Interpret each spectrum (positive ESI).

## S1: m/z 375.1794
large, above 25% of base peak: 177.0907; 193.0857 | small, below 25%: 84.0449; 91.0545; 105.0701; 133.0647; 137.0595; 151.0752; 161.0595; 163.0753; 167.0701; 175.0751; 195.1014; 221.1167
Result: Likely formula C21H26O6 ([M+H]+, ion C21H27O6+). Confidence 0.78. Energy setting: 27.5.
Peak formulas, by exact mass: 105.0701: C8H9+ | 133.0647: C9H9O+ | 137.0595: C8H9O2+ | 151.0752: C9H11O2+ | 161.0595: C10H9O2+ | 163.0753: C10H11O2+ | 167.0701: C9H11O3+ | 177.0907: C11H13O2+ | 193.0857: C11H13O3+ | 195.1014: C11H15O3+ | 221.1167: C13H17O3+
Chance of each structure for C21H26O6 [M+H]+: Hexahydrocurcumin, COc1cc(CCC(=O)CC(O)CCc2ccc(O)c(OC)c2)ccc1O (0.05) | CC=Cc1cc(OC)c(O)c(C(CO)Cc2cc(OC)c(O)c(OC)c2)c1 (0.04) | COc1cc(C2Oc3c(OC)cc(CCCO)cc3C2C)cc(OC)c1O (in silico) (0.04) | other (0.87)

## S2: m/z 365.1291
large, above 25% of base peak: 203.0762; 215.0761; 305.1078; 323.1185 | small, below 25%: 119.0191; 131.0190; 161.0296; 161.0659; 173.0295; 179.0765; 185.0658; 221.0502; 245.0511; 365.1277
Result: Neutral losses: C2H2O to 323.1185, C2H4O2 to 305.1078, C6H10O5 to 203.0762, C6H12O6 to 185.0658. Energy setting: 27.5.

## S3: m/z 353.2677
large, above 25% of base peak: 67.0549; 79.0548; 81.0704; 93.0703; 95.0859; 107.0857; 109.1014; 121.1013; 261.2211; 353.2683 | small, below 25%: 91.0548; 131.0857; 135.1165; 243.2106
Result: A weak lead: MG 18:3, C21H36O4, [M+H]+. Confidence 0.57. Energy setting: 27.5.
Peak formulas, by exact mass: 67.0549: C5H7+ | 79.0548: C6H7+ | 81.0704: C6H9+ | 91.0548: C7H7+ | 93.0703: C7H9+ | 95.0859: C7H11+ | 107.0857: C8H11+ | 109.1014: C8H13+ | 121.1013: C9H13+ | 131.0857: C10H11+ | 135.1165: C10H15+ | 243.2106: C18H27+ | 261.2211: C18H29O+ (C3H8O3 lost) | 353.2683: C21H37O4+ precursor

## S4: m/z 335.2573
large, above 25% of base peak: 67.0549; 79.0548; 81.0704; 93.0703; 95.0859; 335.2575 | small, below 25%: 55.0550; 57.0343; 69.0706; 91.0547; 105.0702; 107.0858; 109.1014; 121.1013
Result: A weak lead: MG 18:3, C21H36O4, [M+H-H2O]+. Confidence 0.60. Energy setting: 27.5.
Peak formulas, by exact mass: 55.0550: C4H7+ | 57.0343: C3H5O+ | 67.0549: C5H7+ | 69.0706: C5H9+ | 79.0548: C6H7+ | 81.0704: C6H9+ | 91.0547: C7H7+ | 93.0703: C7H9+ | 95.0859: C7H11+ | 105.0702: C8H9+ | 107.0858: C8H11+ | 109.1014: C8H13+ | 121.1013: C9H13+ | 335.2575: C21H35O3+ precursor

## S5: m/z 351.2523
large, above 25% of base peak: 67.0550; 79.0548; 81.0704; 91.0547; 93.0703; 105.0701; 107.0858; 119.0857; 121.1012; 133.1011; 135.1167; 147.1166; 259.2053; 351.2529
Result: Likely formula C21H34O4 ([M+H]+, ion C21H35O4+). Confidence 0.93. Energy setting: 27.5.
Peak formulas, by exact mass: 67.0550: C5H7+ | 79.0548: C6H7+ | 81.0704: C6H9+ | 91.0547: C7H7+ | 93.0703: C7H9+ | 105.0701: C8H9+ | 107.0858: C8H11+ | 119.0857: C9H11+ | 121.1012: C9H13+ | 133.1011: C10H13+ | 135.1167: C10H15+ | 147.1166: C11H15+ | 259.2053: C18H27O+ (C3H8O3 lost) | 351.2529: C21H35O4+ precursor

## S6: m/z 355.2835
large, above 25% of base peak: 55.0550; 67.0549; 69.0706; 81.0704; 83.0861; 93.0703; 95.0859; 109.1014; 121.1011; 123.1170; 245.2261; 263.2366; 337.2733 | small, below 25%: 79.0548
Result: Likely formula C21H38O4 ([M+H]+, ion C21H39O4+). Confidence 0.97. Energy setting: 27.5.
Peak formulas, by exact mass: 55.0550: C4H7+ | 67.0549: C5H7+ | 69.0706: C5H9+ | 79.0548: C6H7+ | 81.0704: C6H9+ | 83.0861: C6H11+ | 93.0703: C7H9+ | 95.0859: C7H11+ | 109.1014: C8H13+ | 121.1011: C9H13+ | 123.1170: C9H15+ | 245.2261: C18H29+ | 263.2366: C18H31O+ (C3H8O3 lost) | 337.2733: C21H37O3+ (H2O lost)

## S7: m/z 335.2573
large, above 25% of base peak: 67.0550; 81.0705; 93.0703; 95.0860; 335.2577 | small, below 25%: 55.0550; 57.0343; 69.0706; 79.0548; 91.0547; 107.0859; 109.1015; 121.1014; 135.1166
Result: A weak lead: MG 18:3, C21H36O4, [M+H-H2O]+. Confidence 0.60. Energy setting: 27.5.
Peak formulas, by exact mass: 55.0550: C4H7+ | 57.0343: C3H5O+ | 67.0550: C5H7+ | 69.0706: C5H9+ | 79.0548: C6H7+ | 81.0705: C6H9+ | 91.0547: C7H7+ | 93.0703: C7H9+ | 95.0860: C7H11+ | 107.0859: C8H11+ | 109.1015: C8H13+ | 121.1014: C9H13+ | 135.1166: C10H15+ | 335.2577: C21H35O3+ precursor

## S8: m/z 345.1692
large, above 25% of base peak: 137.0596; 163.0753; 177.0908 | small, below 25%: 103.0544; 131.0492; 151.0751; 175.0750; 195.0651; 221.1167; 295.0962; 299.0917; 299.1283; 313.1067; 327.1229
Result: Likely formula C20H24O5 ([M+H]+, ion C20H25O5+). Confidence 0.88. Energy setting: 27.5.
Peak formulas, by exact mass: 103.0544: C8H7+ | 131.0492: C9H7O+ | 137.0596: C8H9O2+ | 151.0751: C9H11O2+ | 163.0753: C10H11O2+ | 175.0750: C11H11O2+ | 177.0908: C11H13O2+ | 195.0651: C10H11O4+ | 221.1167: C13H17O3+ | 299.1283: C18H19O4+ (C2H6O lost)

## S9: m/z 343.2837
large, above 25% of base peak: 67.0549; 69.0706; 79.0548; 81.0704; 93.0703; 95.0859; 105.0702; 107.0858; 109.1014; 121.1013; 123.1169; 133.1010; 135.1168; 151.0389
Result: Likely formula C20H38O4 ([M+H]+, ion C20H39O4+). Confidence 0.72. Energy setting: 27.5.
Peak formulas, by exact mass: 67.0549: C5H7+ | 69.0706: C5H9+ | 79.0548: C6H7+ | 81.0704: C6H9+ | 93.0703: C7H9+ | 95.0859: C7H11+ | 105.0702: C8H9+ | 107.0858: C8H11+ | 109.1014: C8H13+ | 121.1013: C9H13+ | 123.1169: C9H15+ | 133.1010: C10H13+ | 135.1168: C10H15+

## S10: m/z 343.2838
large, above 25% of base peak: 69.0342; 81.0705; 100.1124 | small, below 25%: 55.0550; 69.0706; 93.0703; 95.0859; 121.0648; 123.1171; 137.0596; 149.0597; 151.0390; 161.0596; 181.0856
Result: Best ion formula, uncertain: C20H39O4+. Energy setting: 27.5.

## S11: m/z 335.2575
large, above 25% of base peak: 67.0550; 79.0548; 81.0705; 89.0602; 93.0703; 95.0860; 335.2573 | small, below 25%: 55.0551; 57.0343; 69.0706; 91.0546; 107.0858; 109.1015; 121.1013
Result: A weak lead: MG 18:3, C21H36O4, [M+H-H2O]+. Confidence 0.59. Energy setting: 27.5.
Peak formulas, by exact mass: 55.0551: C4H7+ | 57.0343: C3H5O+ | 67.0550: C5H7+ | 69.0706: C5H9+ | 79.0548: C6H7+ | 81.0705: C6H9+ | 91.0546: C7H7+ | 93.0703: C7H9+ | 95.0860: C7H11+ | 107.0858: C8H11+ | 109.1015: C8H13+ | 121.1013: C9H13+ | 335.2573: C21H35O3+ precursor

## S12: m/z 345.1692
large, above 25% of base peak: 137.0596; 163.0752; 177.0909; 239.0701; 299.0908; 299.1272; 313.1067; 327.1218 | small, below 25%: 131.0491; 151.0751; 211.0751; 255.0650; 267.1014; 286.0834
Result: Likely formula C20H24O5 ([M+H]+, ion C20H25O5+). Confidence 0.84. Energy setting: 27.5.
Peak formulas, by exact mass: 131.0491: C9H7O+ | 137.0596: C8H9O2+ | 151.0751: C9H11O2+ | 163.0752: C10H11O2+ | 177.0909: C11H13O2+ | 211.0751: C14H11O2+ | 267.1014: C17H15O3+ (C3H10O2 lost) | 299.1272: C18H19O4+ (C2H6O lost)

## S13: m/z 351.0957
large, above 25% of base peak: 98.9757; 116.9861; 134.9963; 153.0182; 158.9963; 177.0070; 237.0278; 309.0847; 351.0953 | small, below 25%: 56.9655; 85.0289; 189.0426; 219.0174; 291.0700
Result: Likely calcium adduct ion: CaC12H23O9+. Confidence 0.72. Energy setting: 27.5.

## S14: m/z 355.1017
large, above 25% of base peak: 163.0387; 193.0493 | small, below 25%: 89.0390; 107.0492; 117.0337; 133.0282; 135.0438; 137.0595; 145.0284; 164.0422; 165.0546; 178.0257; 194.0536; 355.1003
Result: [M+H]+ of C16H18O9; a weak lead is Chlorogenic Acid, O=C(C=Cc1ccc(O)c(O)c1)OC1CC(O)(C(=O)O)CC(O)C1O or something close to it. Confidence 0.54. Energy setting: 27.5.
Peak formulas, by exact mass: 89.0390: C7H5+ | 117.0337: C8H5O+ | 133.0282: C8H5O2+ | 135.0438: C8H7O2+ | 137.0595: C8H9O2+ | 145.0284: C9H5O2+ | 163.0387: C9H7O3+ | 193.0493: C10H9O4+ | 355.1003: C16H19O9+ precursor
Chance of each structure for C16H18O9 [M+H]+: Chlorogenic Acid, O=C(C=Cc1ccc(O)c(O)c1)OC1CC(O)(C(=O)O)CC(O)C1O (0.38) | Scopolin, COc1cc2ccc(=O)oc2cc1OC1OC(CO)C(O)C(O)C1O (0.12) | Magnolioside, COc1cc2oc(=O)ccc2cc1OC1OC(CO)C(O)C(O)C1O (0.05) | other (0.45)

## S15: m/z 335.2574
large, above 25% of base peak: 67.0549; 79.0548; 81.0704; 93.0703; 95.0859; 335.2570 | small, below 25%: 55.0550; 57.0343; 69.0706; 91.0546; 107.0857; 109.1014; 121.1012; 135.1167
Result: A weak lead: MG 18:3, C21H36O4, [M+H-H2O]+. Confidence 0.60. Energy setting: 27.5.
Peak formulas, by exact mass: 55.0550: C4H7+ | 57.0343: C3H5O+ | 67.0549: C5H7+ | 69.0706: C5H9+ | 79.0548: C6H7+ | 81.0704: C6H9+ | 91.0546: C7H7+ | 93.0703: C7H9+ | 95.0859: C7H11+ | 107.0857: C8H11+ | 109.1014: C8H13+ | 121.1012: C9H13+ | 135.1167: C10H15+ | 335.2570: C21H35O3+ precursor

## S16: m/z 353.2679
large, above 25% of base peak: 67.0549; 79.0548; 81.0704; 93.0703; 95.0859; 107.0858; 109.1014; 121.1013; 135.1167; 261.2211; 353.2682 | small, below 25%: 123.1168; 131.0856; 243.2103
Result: A weak lead: MG 18:3, C21H36O4, [M+H]+. Confidence 0.57. Energy setting: 27.5.
Peak formulas, by exact mass: 67.0549: C5H7+ | 79.0548: C6H7+ | 81.0704: C6H9+ | 93.0703: C7H9+ | 95.0859: C7H11+ | 107.0858: C8H11+ | 109.1014: C8H13+ | 121.1013: C9H13+ | 123.1168: C9H15+ | 131.0856: C10H11+ | 135.1167: C10H15+ | 243.2103: C18H27+ | 261.2211: C18H29O+ (C3H8O3 lost) | 353.2682: C21H37O4+ precursor

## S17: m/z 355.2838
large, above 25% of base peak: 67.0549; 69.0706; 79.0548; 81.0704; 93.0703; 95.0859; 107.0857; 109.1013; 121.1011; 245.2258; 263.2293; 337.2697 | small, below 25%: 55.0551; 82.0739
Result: Likely formula C21H38O4 ([M+H]+, ion C21H39O4+). Confidence 0.91. Energy setting: 27.5.
Peak formulas, by exact mass: 55.0551: C4H7+ | 67.0549: C5H7+ | 69.0706: C5H9+ | 79.0548: C6H7+ | 81.0704: C6H9+ | 93.0703: C7H9+ | 95.0859: C7H11+ | 107.0857: C8H11+ | 109.1013: C8H13+ | 121.1011: C9H13+ | 245.2258: C18H29+

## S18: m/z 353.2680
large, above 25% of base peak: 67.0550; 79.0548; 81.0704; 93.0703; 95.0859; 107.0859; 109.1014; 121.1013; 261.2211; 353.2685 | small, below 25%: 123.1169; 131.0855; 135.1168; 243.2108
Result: A weak lead: MG 18:3, C21H36O4, [M+H]+. Confidence 0.57. Energy setting: 27.5.
Peak formulas, by exact mass: 67.0550: C5H7+ | 79.0548: C6H7+ | 81.0704: C6H9+ | 93.0703: C7H9+ | 95.0859: C7H11+ | 107.0859: C8H11+ | 109.1014: C8H13+ | 121.1013: C9H13+ | 123.1169: C9H15+ | 131.0855: C10H11+ | 135.1168: C10H15+ | 243.2108: C18H27+ | 261.2211: C18H29O+ (C3H8O3 lost) | 353.2685: C21H37O4+ precursor

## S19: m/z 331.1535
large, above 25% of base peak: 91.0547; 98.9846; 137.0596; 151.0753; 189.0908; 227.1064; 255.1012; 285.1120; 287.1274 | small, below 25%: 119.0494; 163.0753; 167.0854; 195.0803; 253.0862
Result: Likely formula C19H22O5 ([M+H]+, ion C19H23O5+). Confidence 0.85. Energy setting: 27.5.
Peak formulas, by exact mass: 91.0547: C7H7+ | 119.0494: C8H7O+ | 137.0596: C8H9O2+ | 151.0753: C9H11O2+ | 163.0753: C10H11O2+ | 167.0854: C13H11+ | 189.0908: C12H13O2+ | 195.0803: C14H11O+ | 227.1064: C15H15O2+ | 253.0862: C16H13O3+ (C3H10O2 lost) | 255.1012: C16H15O3+ (C3H8O2 lost) | 285.1120: C17H17O4+ (C2H6O lost) | 287.1274: C17H19O4+ (C2H4O lost)

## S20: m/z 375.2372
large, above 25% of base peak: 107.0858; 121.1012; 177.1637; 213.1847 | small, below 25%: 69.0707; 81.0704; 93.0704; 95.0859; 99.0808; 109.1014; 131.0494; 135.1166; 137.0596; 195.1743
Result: [M+H]+ of C19H34O7; a weak lead is Tsangane L 3-glucoside, CC1=C(CCC(C)O)C(C)(C)CC(OC2OC(CO)C(O)C(O)C2O)C1 or something close to it. Class: Prenol lipids. Confidence 0.62. Energy setting: 27.5.
Peak formulas, by exact mass: 69.0707: C5H9+ | 81.0704: C6H9+ | 93.0704: C7H9+ | 95.0859: C7H11+ | 99.0808: C6H11O+ | 107.0858: C8H11+ | 109.1014: C8H13+ | 121.1012: C9H13+ | 131.0494: C9H7O+ | 135.1166: C10H15+ | 137.0596: C8H9O2+ | 177.1637: C13H21+ | 195.1743: C13H23O+ | 213.1847: C13H25O2+
Chance of each structure for C19H34O7 [M+H]+: Tsangane L 3-glucoside, CC1=C(CCC(C)O)C(C)(C)CC(OC2OC(CO)C(O)C(O)C2O)C1 (0.32) | CC1=C(CCC(C)OC2OC(CO)C(O)C(O)C2O)C(C)(C)CC(O)C1 (0.12) | other (0.56)

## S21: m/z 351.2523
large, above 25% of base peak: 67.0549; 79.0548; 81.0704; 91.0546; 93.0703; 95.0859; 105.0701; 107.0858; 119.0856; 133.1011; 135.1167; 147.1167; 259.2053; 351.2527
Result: Likely formula C21H34O4 ([M+H]+, ion C21H35O4+). Confidence 0.93. Energy setting: 27.5.
Peak formulas, by exact mass: 67.0549: C5H7+ | 79.0548: C6H7+ | 81.0704: C6H9+ | 91.0546: C7H7+ | 93.0703: C7H9+ | 95.0859: C7H11+ | 105.0701: C8H9+ | 107.0858: C8H11+ | 119.0856: C9H11+ | 133.1011: C10H13+ | 135.1167: C10H15+ | 147.1167: C11H15+ | 259.2053: C18H27O+ (C3H8O3 lost) | 351.2527: C21H35O4+ precursor

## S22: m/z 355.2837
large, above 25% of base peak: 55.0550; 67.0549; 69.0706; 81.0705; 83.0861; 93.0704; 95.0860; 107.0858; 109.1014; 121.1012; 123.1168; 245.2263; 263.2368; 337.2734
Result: Likely formula C21H38O4 ([M+H]+, ion C21H39O4+). Confidence 0.97. Energy setting: 27.5.
Peak formulas, by exact mass: 55.0550: C4H7+ | 67.0549: C5H7+ | 69.0706: C5H9+ | 81.0705: C6H9+ | 83.0861: C6H11+ | 93.0704: C7H9+ | 95.0860: C7H11+ | 107.0858: C8H11+ | 109.1014: C8H13+ | 121.1012: C9H13+ | 123.1168: C9H15+ | 245.2263: C18H29+ | 263.2368: C18H31O+ (C3H8O3 lost) | 337.2734: C21H37O3+ (H2O lost)

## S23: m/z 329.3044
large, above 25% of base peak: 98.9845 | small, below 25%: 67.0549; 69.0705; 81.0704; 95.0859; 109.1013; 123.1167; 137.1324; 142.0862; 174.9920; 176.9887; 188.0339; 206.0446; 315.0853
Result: Likely formula C20H40O3 ([M+H]+, ion C20H41O3+). Some main peaks are unassigned, so the spectrum may be mixed. Energy setting: 27.5.

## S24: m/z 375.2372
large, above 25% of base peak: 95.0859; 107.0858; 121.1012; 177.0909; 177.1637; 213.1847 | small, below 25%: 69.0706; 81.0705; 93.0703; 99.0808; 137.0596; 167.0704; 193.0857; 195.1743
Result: [M+H]+ of C19H34O7; a weak lead is Tsangane L 3-glucoside, CC1=C(CCC(C)O)C(C)(C)CC(OC2OC(CO)C(O)C(O)C2O)C1 or something close to it. Class: Prenol lipids. Confidence 0.60. Energy setting: 27.5.
Peak formulas, by exact mass: 69.0706: C5H9+ | 81.0705: C6H9+ | 93.0703: C7H9+ | 95.0859: C7H11+ | 99.0808: C6H11O+ | 107.0858: C8H11+ | 121.1012: C9H13+ | 137.0596: C8H9O2+ | 167.0704: C9H11O3+ | 177.0909: C11H13O2+ | 177.1637: C13H21+ | 193.0857: C11H13O3+ | 195.1743: C13H23O+ | 213.1847: C13H25O2+
Chance of each structure for C19H34O7 [M+H]+: Tsangane L 3-glucoside, CC1=C(CCC(C)O)C(C)(C)CC(OC2OC(CO)C(O)C(O)C2O)C1 (0.31) | CC1=C(CCC(C)OC2OC(CO)C(O)C(O)C2O)C(C)(C)CC(O)C1 (0.12) | other (0.57)

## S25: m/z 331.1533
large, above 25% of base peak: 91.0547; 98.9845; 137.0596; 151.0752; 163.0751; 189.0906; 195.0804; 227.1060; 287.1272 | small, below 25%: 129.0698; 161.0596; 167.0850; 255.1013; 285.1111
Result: Likely formula C19H22O5 ([M+H]+, ion C19H23O5+). Confidence 0.86. Energy setting: 27.5.
Peak formulas, by exact mass: 91.0547: C7H7+ | 129.0698: C10H9+ | 137.0596: C8H9O2+ | 151.0752: C9H11O2+ | 161.0596: C10H9O2+ | 163.0751: C10H11O2+ | 167.0850: C13H11+ | 189.0906: C12H13O2+ | 195.0804: C14H11O+ | 227.1060: C15H15O2+ | 255.1013: C16H15O3+ (C3H8O2 lost) | 287.1272: C17H19O4+ (C2H4O lost)

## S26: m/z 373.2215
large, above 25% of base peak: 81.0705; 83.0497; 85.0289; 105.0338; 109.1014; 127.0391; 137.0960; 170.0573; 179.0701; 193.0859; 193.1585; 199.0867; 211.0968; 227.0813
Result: Likely formula C19H32O7 ([M+H]+, ion C19H33O7+). Class: Fatty Acyls. Confidence 0.77. Energy setting: 27.5.
Peak formulas, by exact mass: 81.0705: C6H9+ | 83.0497: C5H7O+ | 85.0289: C4H5O2+ | 105.0338: C7H5O+ | 109.1014: C8H13+ | 127.0391: C6H7O3+ | 137.0960: C9H13O+ | 170.0573: C8H10O4+• | 179.0701: C10H11O3+ | 193.0859: C11H13O3+ | 193.1585: C13H21O+ | 211.0968: C11H15O4+

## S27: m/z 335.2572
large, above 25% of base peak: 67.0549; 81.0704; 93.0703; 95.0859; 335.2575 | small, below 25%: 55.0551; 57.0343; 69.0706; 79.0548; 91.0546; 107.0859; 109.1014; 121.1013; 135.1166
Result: A weak lead: MG 18:3, C21H36O4, [M+H-H2O]+. Confidence 0.60. Energy setting: 27.5.
Peak formulas, by exact mass: 55.0551: C4H7+ | 57.0343: C3H5O+ | 67.0549: C5H7+ | 69.0706: C5H9+ | 79.0548: C6H7+ | 81.0704: C6H9+ | 91.0546: C7H7+ | 93.0703: C7H9+ | 95.0859: C7H11+ | 107.0859: C8H11+ | 109.1014: C8H13+ | 121.1013: C9H13+ | 135.1166: C10H15+ | 335.2575: C21H35O3+ precursor

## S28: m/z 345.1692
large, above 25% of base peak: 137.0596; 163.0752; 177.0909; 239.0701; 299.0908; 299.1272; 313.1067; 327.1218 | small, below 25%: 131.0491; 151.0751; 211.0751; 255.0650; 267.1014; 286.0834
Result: Likely formula C20H24O5 ([M+H]+, ion C20H25O5+). Confidence 0.84. Energy setting: 27.5.
Peak formulas, by exact mass: 131.0491: C9H7O+ | 137.0596: C8H9O2+ | 151.0751: C9H11O2+ | 163.0752: C10H11O2+ | 177.0909: C11H13O2+ | 211.0751: C14H11O2+ | 267.1014: C17H15O3+ (C3H10O2 lost) | 299.1272: C18H19O4+ (C2H6O lost)

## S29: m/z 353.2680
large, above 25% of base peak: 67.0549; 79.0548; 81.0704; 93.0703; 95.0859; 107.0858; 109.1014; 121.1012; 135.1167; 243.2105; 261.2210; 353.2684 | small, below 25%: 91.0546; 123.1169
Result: A weak lead: MG 18:3, C21H36O4, [M+H]+. Confidence 0.57. Energy setting: 27.5.
Peak formulas, by exact mass: 67.0549: C5H7+ | 79.0548: C6H7+ | 81.0704: C6H9+ | 91.0546: C7H7+ | 93.0703: C7H9+ | 95.0859: C7H11+ | 107.0858: C8H11+ | 109.1014: C8H13+ | 121.1012: C9H13+ | 123.1169: C9H15+ | 135.1167: C10H15+ | 243.2105: C18H27+ | 261.2210: C18H29O+ (C3H8O3 lost) | 353.2684: C21H37O4+ precursor

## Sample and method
Organism listed for the study: Quercus aliena var. acutiserrata
Mass spectrometer: Q Exactive
Study: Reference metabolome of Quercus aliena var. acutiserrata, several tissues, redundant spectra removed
